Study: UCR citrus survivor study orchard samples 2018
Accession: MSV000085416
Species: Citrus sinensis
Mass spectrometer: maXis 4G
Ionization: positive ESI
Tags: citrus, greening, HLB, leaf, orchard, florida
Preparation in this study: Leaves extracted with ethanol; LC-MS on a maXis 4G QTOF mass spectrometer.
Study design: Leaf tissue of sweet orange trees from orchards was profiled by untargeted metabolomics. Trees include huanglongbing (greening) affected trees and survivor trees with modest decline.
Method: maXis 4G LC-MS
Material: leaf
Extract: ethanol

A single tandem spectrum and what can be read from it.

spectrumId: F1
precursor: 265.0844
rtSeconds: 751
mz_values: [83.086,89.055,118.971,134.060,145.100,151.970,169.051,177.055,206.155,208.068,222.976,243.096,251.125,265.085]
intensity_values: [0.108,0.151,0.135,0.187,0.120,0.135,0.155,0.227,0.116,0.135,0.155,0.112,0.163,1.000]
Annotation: Composition C15H14NaO3+; not identified further. Another ion of the same compound would help confirm this.
